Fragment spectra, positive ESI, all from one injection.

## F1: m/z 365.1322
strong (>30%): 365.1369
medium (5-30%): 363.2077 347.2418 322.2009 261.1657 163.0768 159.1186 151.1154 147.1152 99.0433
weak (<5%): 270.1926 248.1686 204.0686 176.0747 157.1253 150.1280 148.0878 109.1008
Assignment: Best ion formula, uncertain: C20H22NaO5+. This ion alone may not settle the call. Retention 354 s.

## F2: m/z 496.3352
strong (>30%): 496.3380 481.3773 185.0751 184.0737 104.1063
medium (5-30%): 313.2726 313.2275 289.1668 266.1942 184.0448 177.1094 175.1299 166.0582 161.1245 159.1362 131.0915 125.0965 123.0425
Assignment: Composition C24H51NO7P+; not identified further. This scan alone may not settle the call. Retention 354 s.

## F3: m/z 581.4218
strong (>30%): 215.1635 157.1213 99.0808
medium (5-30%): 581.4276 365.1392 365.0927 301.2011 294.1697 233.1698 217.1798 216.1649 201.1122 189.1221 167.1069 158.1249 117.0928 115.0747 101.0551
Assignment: C30H61O10+; most likely C30H60O10 as [M+H]+. No structure assigned. Likely class: Organooxygen compounds. This scan alone may not settle the call. Retention 355 s.
Structure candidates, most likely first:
- C=CCOCC(C)OCC(C)OCC(C)OCC(C)OCC(C)OCC(C)OCC(C)OCC(C)OCC(C)O as [M+H]+ (in silico) 0.11
- C=CCOC(C)COC(C)COC(C)COC(C)COC(C)COC(C)COC(C)COC(C)COC(C)CO as [M+H]+ (in silico) 0.04
- PPG (10), CC(O)COC(C)COC(C)COC(C)COC(C)COC(C)COC(C)COC(C)COC(C)COC(C)CO as [M+H-H2O]+ 0.03
- not listed 0.82

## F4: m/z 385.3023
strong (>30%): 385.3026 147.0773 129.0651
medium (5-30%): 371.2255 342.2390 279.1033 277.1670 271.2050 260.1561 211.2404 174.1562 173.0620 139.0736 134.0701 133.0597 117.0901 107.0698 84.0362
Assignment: Low-mass fragments fit 107.0698 C4H11O3+. Formula candidates: C21H41N2O4+ (53% of fragment height). Retention 355 s.

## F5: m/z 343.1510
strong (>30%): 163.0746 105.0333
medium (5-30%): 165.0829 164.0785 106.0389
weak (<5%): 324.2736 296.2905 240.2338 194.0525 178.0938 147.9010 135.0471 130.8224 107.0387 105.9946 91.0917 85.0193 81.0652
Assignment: Tentatively Di(propylene glycol) dibenzoate, CC(COCC(C)OC(=O)c1ccccc1)OC(=O)c1ccccc1 (C20H22O5, [M+H]+). This scan alone may not settle the call. Retention 355 s.
Structure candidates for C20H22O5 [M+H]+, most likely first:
- Di(propylene glycol) dibenzoate, CC(COCC(C)OC(=O)c1ccccc1)OC(=O)c1ccccc1 0.56
- 2-(2-benzoyloxypropoxy)propyl benzoate, CC(COC(=O)c1ccccc1)OCC(C)OC(=O)c1ccccc1 0.06
- 3-(3-benzoyloxypropoxy)propyl benzoate, O=C(OCCCOCCCOC(=O)c1ccccc1)c1ccccc1 0.05
- not listed 0.33

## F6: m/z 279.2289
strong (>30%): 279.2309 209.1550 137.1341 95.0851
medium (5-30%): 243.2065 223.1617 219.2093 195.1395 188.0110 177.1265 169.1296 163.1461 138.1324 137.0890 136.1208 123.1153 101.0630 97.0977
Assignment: Mass differences fit 2 H2O to 243.2065, C2H4O2 to 219.2093. Composition C18H31O2+; not identified further. This scan alone may not settle the call. Retention 356 s.

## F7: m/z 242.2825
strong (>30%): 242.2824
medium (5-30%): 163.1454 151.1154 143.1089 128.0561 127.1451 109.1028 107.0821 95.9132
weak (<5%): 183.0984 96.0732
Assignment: Best ion formula, uncertain: C16H36N+. This scan alone may not settle the call. Retention 359 s.

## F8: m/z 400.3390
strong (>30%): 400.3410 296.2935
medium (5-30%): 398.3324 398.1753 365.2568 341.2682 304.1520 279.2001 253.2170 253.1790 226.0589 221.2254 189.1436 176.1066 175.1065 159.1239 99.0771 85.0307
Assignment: Mass differences fit C3H9N to 341.2682. Best ion formula, uncertain: C23H46NO4+. This scan alone may not settle the call. Retention 360 s.

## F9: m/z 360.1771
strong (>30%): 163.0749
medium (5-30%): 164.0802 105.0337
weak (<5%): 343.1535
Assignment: Composition C20H26NO5+; not identified further. This scan alone may not settle the call. Retention 363 s.

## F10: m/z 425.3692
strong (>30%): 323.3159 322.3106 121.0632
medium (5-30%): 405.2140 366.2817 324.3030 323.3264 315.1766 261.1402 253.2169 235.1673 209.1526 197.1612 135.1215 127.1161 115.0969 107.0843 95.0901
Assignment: Best ion formula, uncertain: C25H49N2O3+. This scan alone may not settle the call. Retention 363 s.

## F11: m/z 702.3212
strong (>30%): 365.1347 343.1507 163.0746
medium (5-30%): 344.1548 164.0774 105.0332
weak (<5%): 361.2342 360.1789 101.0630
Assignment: Best ion formula, uncertain: C40H48NO10+. This ion alone may not settle the call. Retention 365 s.

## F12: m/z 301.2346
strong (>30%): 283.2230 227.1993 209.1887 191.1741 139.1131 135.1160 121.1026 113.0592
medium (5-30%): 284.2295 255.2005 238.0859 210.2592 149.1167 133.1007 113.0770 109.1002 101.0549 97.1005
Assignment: Mass differences fit H2O to 283.2230. Composition C17H33O4+; not identified further. This scan alone may not settle the call. Retention 366 s.

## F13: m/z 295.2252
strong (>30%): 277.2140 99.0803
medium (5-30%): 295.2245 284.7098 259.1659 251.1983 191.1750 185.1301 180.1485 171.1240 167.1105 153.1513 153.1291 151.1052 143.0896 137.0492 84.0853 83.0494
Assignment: Mass differences fit H2O to 277.2140. Composition C18H31O3+; not identified further. This scan alone may not settle the call. Retention 366 s.

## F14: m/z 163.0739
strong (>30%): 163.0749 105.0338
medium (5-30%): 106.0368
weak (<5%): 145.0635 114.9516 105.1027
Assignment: Best ion formula, uncertain: C10H11O2+. Possibly formed in the source. Retention 367 s.

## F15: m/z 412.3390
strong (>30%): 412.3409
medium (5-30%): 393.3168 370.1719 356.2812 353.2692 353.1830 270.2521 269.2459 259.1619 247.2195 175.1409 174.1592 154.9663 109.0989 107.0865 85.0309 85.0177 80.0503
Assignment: Mass differences fit C3H9N to 353.2692. Composition C24H46NO4+; not identified further. This scan alone may not settle the call. Retention 368 s.

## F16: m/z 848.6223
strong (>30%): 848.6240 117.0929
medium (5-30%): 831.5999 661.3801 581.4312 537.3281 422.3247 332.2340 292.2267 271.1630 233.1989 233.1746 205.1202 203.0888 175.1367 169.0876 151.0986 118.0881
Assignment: Mass differences fit NH3 to 831.5999. Best ion formula, uncertain: C42H90NO15+. This ion alone may not settle the call. Retention 369 s.

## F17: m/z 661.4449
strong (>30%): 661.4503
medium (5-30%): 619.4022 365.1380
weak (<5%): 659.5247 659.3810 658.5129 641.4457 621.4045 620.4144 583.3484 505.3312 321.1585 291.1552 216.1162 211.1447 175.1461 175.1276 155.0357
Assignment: Mass differences fit C3H6 to 619.4022. Best ion formula, uncertain: C33H66NaO11+. This ion alone may not settle the call. Retention 371 s.

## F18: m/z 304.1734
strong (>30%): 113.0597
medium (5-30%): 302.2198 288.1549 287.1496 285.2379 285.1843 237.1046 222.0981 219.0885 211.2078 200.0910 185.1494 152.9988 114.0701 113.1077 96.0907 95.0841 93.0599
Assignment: C14H26NO6+; most likely C14H22O6 as [M+NH4]+. No structure assigned. This scan alone may not settle the call. Retention 373 s.
Structure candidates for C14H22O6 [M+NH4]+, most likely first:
- C=C(C)C(=O)OCCOCCOCCOC(=O)C(=C)C 0.40
- CC=CC(=O)OCCOCCOCCOC(=O)C=CC 0.03
- not listed 0.57

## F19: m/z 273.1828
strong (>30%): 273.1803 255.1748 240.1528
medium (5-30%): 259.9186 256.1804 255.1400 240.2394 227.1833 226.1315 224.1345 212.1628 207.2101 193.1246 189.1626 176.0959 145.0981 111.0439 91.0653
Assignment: Mass differences fit H2O to 255.1748. Formula candidates: C18H25O2+ (41% of fragment height). Under C18H25O2+: assigned ions: 255.1748 C18H23O+, 193.1246 C12H17O2+. Retention 374 s.

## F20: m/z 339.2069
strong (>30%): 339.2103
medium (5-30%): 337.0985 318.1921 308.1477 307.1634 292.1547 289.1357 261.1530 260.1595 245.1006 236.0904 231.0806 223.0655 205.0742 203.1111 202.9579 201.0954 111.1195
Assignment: Best ion formula, uncertain: C21H27N2O2+. Retention 374 s.

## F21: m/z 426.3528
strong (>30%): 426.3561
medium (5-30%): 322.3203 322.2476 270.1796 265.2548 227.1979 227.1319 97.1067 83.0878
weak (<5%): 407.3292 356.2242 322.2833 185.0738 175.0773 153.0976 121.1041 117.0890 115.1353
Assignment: Best ion formula, uncertain: C25H48NO4+. This scan alone may not settle the call. Retention 374 s.

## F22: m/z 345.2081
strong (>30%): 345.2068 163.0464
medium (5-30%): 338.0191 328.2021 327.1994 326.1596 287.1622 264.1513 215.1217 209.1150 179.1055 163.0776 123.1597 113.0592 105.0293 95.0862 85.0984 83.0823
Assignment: Mass differences fit H2O to 327.1994. Best ion formula, uncertain: C21H29O4+. This scan alone may not settle the call. Much of the strong signal is not assigned to this ion. Retention 375 s.

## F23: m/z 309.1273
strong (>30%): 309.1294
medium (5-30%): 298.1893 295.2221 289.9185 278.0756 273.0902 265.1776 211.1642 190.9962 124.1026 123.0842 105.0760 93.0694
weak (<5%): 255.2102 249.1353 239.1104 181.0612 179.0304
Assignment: Best ion formula, uncertain: C14H22NaO6+. This ion alone may not settle the call. Retention 377 s.

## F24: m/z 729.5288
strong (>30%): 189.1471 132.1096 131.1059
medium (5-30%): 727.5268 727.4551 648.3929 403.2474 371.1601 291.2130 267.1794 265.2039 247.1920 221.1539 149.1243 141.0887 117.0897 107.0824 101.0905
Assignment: Composition C37H77O13+; not identified further. This scan alone may not settle the call. Retention 381 s.

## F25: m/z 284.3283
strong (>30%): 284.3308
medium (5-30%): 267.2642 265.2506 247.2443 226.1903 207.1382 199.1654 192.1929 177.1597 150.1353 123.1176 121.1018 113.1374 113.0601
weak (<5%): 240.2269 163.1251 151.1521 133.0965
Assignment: Unassigned. Retention 383 s.

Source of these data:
Organism or sample type: Homo sapiens
Acquired on: maXis
This injection: clinical group: healthy; method: reverse phase C18, positive ESI, Maxis Impact II; material: skin swab, armpit; time: Week 3
Data set: Lululemon clothes study
